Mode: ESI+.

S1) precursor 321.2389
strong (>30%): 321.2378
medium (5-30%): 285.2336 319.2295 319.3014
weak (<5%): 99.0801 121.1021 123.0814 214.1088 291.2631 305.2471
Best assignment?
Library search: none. Formula: undetermined. It comes off at 542 s.

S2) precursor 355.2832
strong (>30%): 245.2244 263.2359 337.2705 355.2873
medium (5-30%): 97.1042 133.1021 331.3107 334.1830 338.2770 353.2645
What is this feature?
Tentatively the lipid MG 18:2 (C21H38O4, [M+H]+). It comes off at 546 s.
Annotated peaks: 245.2244 C18H29+; 263.2359 C18H31O+; 337.2705 C21H37O3+

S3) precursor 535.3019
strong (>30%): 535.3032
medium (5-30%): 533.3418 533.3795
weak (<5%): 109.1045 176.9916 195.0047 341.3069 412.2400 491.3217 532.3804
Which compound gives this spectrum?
Best ion formula, uncertain: C24H49NaO9P+. This scan alone may not settle the call. It comes off at 549 s.

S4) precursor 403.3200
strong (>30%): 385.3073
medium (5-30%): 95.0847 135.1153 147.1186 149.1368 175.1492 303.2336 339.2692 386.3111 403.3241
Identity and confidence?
Ion formula C26H43O3+; adduct and structure open. This scan alone may not settle the call. It comes off at 521 s.
Annotated peaks: 95.0847 C7H11+; 135.1153 C10H15+; 339.2692 C24H35O+; 385.3073 C26H41O2+

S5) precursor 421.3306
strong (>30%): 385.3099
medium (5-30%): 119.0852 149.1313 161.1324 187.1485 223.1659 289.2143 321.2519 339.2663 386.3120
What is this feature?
[M+H]+ of C26H44O4; best candidate, uncertain: CCOC(=O)CCC(C)C1CCC2C3CCC4CC(O)CCC4(C)C3CC(O)C12C. Class: Steroids and steroid derivatives. It comes off at 522 s.
Possible structures for C26H44O4 [M+H]+ (probability): CCOC(=O)CCC(C)C1CCC2C3CCC4CC(O)CCC4(C)C3CC(O)C12C: 0.50; CCOC(=O)CCC(C)C1CCC2C3C(O)CC4CC(O)CCC4(C)C3CCC12C: 0.12; CCOC(=O)CCC(C)C1CCC2C3CC(O)C4CC(O)CCC4(C)C3CCC12C: 0.10; Obeticholic acid, CCC1C(O)C2C3CCC(C(C)CCC(=O)O)C3(C)CCC2C2(C)CCC(O)CC12: 0.03; something else: 0.25
Annotated peaks: 119.0852 C9H11+; 149.1313 C11H17+; 161.1324 C12H17+; 187.1485 C14H19+; 289.2143 C19H29O2+; 339.2663 C24H35O+; 385.3099 C26H41O2+

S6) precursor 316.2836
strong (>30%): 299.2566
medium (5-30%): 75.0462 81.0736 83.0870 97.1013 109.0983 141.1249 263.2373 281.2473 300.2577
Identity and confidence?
Ion C18H38NO3+, likely [M+NH4]+ of C18H34O3; structure open. Class: Fatty Acyls. It comes off at 531 s.
Possible structures for C18H34O3 [M+NH4]+ (probability): FA 18:1+1O, CCCCCCCCC1OC1CCCCCCCC(=O)O: 0.40; 12-Oxooctadecanoic acid, CCCCCCC(=O)CCCCCCCCCCC(=O)O: 0.09; 10-Oxooctadecanoic acid, CCCCCCCCC(=O)CCCCCCCCC(=O)O: 0.09; 9-Oxooctadecanoic acid, CCCCCCCCCC(=O)CCCCCCCC(=O)O: 0.03; something else: 0.39
Annotated peaks: 97.1013 C7H13+; 263.2373 C18H31O+; 281.2473 C18H33O2+; 299.2566 C18H35O3+

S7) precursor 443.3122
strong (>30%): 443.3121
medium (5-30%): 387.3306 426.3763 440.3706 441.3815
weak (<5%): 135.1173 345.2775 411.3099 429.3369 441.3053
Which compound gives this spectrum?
Ion formula C26H44NaO4+; adduct and structure open. This ion alone may not settle the call. It comes off at 524 s.

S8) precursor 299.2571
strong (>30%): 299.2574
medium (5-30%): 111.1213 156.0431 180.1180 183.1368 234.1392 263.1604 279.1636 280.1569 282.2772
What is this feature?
Best ion formula, uncertain: C18H35O3+. Some main peaks are unassigned, so the spectrum may be mixed. It comes off at 526 s.

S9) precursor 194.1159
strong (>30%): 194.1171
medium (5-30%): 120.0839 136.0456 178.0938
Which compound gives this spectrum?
Best ion formula, uncertain: C11H16NO2+. This scan alone may not settle the call. It comes off at 547 s.

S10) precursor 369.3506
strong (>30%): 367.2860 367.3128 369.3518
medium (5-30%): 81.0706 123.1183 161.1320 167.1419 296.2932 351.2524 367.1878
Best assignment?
Ion formula C27H45+; adduct and structure open. This scan alone may not settle the call. Some main peaks are unassigned, so the spectrum may be mixed. It comes off at 538 s.

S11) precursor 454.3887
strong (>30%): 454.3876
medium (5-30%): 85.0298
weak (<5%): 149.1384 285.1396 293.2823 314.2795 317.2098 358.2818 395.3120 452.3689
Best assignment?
Best ion formula, uncertain: C27H52NO4+. It comes off at 551 s.

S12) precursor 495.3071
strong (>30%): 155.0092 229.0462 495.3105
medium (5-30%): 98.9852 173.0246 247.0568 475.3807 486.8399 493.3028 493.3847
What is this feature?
Tentatively the lipid LPG O-18:2 (C24H47O8P, [M+H]+). It comes off at 528 s.

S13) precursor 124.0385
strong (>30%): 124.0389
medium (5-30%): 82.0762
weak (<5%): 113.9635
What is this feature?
Ion formula C6H6NO2+; adduct and structure open. This scan alone may not settle the call. It comes off at 527 s.

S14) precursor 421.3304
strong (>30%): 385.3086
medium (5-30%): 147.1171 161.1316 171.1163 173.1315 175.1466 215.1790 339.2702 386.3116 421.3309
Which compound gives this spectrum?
Tentatively CCOC(=O)CCC(C)C1CCC2C3CCC4CC(O)CCC4(C)C3CC(O)C12C or a related isomer (C26H44O4, [M+H]+). Class: Steroids and steroid derivatives. It comes off at 521 s.
Possible structures for C26H44O4 [M+H]+ (probability): CCOC(=O)CCC(C)C1CCC2C3CCC4CC(O)CCC4(C)C3CC(O)C12C: 0.19; CCOC(=O)CCC(C)C1CCC2C3CC(O)C4CC(O)CCC4(C)C3CCC12C: 0.06; CCOC(=O)CCC(C)C1CCC2C3C(O)CC4CC(O)CCC4(C)C3CCC12C: 0.05; something else: 0.70
Annotated peaks: 147.1171 C11H15+; 161.1316 C12H17+; 171.1163 C13H15+; 173.1315 C13H17+; 175.1466 C13H19+; 215.1790 C16H23+; 385.3086 C26H41O2+; 421.3309 C26H45O4+ (precursor)

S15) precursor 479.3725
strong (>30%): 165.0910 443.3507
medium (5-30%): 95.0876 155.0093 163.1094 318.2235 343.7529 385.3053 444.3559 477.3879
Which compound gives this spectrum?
Best ion formula, uncertain: C29H51O5+. It comes off at 530 s.
Annotated peaks: 165.0910 C10H13O2+; 385.3053 C26H41O2+; 443.3507 C29H47O3+

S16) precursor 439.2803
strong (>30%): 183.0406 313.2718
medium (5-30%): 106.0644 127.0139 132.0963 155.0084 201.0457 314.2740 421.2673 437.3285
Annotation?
Best ion formula, uncertain: C21H44O7P+. Class: Glycerophospholipids. It comes off at 543 s.
Possible structures for C21H43O7P [M+H]+ (probability): CCCCCCCCCCCCCCCC(=O)OCC(O)COP(=O)(O)OCC: 0.38; CCCCCCCCCCCCCCCC(=O)OCC(O)COP(=O)(OC)OC: 0.11; something else: 0.51
Annotated peaks: 127.0139 C2H8O4P+; 155.0084 C3H8O5P+; 183.0406 C5H12O5P+; 313.2718 C19H37O3+; 421.2673 C21H42O6P+

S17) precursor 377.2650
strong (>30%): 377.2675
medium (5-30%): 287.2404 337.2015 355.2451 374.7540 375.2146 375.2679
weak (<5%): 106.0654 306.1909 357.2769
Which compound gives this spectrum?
Best ion formula, uncertain: C23H37O4+. This scan alone may not settle the call. It comes off at 546 s.

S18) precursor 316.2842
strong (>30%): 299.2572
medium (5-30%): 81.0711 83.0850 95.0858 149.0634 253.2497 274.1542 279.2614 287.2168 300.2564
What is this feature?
Best ion formula, uncertain: C18H38NO3+. It comes off at 536 s.
Possible structures for C18H34O3 [M+NH4]+ (probability): FA 18:1+1O, CCCCCCCCC1OC1CCCCCCCC(=O)O: 0.34; 12-Oxooctadecanoic acid, CCCCCCC(=O)CCCCCCCCCCC(=O)O: 0.10; 10-Oxooctadecanoic acid, CCCCCCCCC(=O)CCCCCCCCC(=O)O: 0.05; 4-Oxooctadecanoic acid, CCCCCCCCCCCCCCC(=O)CCC(=O)O: 0.03; 6-keto stearic acid, CCCCCCCCCCCCC(=O)CCCCC(=O)O: 0.03; something else: 0.45
Annotated peaks: 83.0850 C6H11+; 95.0858 C7H11+; 253.2497 C17H33O+; 299.2572 C18H35O3+

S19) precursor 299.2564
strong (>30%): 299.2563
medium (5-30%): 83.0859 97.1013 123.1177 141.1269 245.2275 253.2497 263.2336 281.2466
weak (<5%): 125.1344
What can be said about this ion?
Ion C18H35O3+, likely [M+H]+ of C18H34O3; structure open. It comes off at 532 s.
Possible structures for C18H34O3 [M+H]+ (probability): 10-Oxooctadecanoic acid, CCCCCCCCC(=O)CCCCCCCCC(=O)O: 0.26; FA 18:1+1O, CCCCCCCCC1OC1CCCCCCCC(=O)O: 0.05; something else: 0.69
Annotated peaks: 83.0859 C6H11+; 97.1013 C7H13+; 141.1269 C9H17O+; 253.2497 C17H33O+; 263.2336 C18H31O+; 281.2466 C18H33O2+; 299.2563 C18H35O3+ (precursor)

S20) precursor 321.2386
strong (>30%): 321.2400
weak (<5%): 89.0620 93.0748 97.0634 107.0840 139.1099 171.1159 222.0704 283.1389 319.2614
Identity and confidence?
Best ion formula, uncertain: C20H33O3+. This scan alone may not settle the call. It comes off at 529 s.

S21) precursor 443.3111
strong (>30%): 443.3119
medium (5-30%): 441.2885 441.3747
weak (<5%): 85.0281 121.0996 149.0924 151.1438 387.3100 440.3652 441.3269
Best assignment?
Best ion formula, uncertain: C26H44NaO4+. It comes off at 522 s.

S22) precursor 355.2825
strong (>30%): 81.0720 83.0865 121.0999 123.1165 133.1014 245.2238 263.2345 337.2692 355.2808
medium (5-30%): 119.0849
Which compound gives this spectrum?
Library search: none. Formula: undetermined. Low-mass fragments fit 133.1014 C10H13+, 123.1165 C9H15+, 119.0849 C9H11+, 83.0865 C6H11+. It comes off at 554 s.

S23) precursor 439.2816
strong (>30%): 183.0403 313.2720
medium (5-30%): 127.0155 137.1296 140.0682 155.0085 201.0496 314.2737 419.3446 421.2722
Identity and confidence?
Tentatively CCCCCCCCCCCCCCCC(=O)OCC(O)COP(=O)(O)OCC or a related isomer (C21H43O7P, [M+H]+). Class: Glycerophospholipids. It comes off at 541 s.
Possible structures for C21H43O7P [M+H]+ (probability): CCCCCCCCCCCCCCCC(=O)OCC(O)COP(=O)(O)OCC: 0.55; CCCCCCCCCCCCCCCC(=O)OCC(O)COP(=O)(OC)OC: 0.09; something else: 0.36
Annotated peaks: 127.0155 C2H8O4P+; 155.0085 C3H8O5P+; 183.0403 C5H12O5P+; 313.2720 C19H37O3+; 421.2722 C21H42O6P+

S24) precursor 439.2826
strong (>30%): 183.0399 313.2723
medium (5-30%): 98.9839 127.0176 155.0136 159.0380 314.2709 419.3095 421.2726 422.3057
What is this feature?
Best ion formula, uncertain: C21H44O7P+. Class: Glycerophospholipids. It comes off at 542 s.
Possible structures for C21H43O7P [M+H]+ (probability): CCCCCCCCCCCCCCCC(=O)OCC(O)COP(=O)(O)OCC: 0.38; CCCCCCCCCCCCCCCC(=O)OCC(O)COP(=O)(OC)OC: 0.11; something else: 0.51
Annotated peaks: 98.9839 H4O4P+; 183.0399 C5H12O5P+; 313.2723 C19H37O3+; 421.2726 C21H42O6P+

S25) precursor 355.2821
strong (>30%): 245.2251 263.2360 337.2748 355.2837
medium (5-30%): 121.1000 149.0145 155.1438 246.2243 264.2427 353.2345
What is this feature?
Tentatively the lipid MG 18:2 (C21H38O4, [M+H]+). It comes off at 547 s.
Annotated peaks: 121.1000 C9H13+; 245.2251 C18H29+; 263.2360 C18H31O+; 337.2748 C21H37O3+; 355.2837 C21H39O4+ (precursor)

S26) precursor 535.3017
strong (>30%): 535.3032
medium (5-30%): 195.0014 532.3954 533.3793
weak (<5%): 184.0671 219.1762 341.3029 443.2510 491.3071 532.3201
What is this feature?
Best ion formula, uncertain: C24H49NaO9P+. This scan alone may not settle the call. It comes off at 550 s.

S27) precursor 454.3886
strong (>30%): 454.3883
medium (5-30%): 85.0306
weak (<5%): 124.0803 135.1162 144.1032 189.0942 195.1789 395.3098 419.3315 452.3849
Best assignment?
Best ion formula, uncertain: C27H52NO4+. It comes off at 551 s.

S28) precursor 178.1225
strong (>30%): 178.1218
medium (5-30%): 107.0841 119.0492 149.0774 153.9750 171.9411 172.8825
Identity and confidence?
Best ion formula, uncertain: C11H16NO+. It comes off at 546 s.

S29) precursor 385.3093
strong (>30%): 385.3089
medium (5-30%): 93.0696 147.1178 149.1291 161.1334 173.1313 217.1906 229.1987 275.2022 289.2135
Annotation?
Best ion formula, uncertain: C26H41O2+. May be an in-source fragment. It comes off at 522 s.

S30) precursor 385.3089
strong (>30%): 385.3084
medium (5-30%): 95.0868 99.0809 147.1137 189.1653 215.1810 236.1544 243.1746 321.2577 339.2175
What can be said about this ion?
Best ion formula, uncertain: C26H41O2+. May be an in-source fragment. It comes off at 521 s.

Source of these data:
Source: Mus musculus
Mass spectrometer: maXis
Preparation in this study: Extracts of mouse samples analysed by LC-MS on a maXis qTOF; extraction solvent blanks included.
Genotype: IgHEL transgenic
Model: STAM
Data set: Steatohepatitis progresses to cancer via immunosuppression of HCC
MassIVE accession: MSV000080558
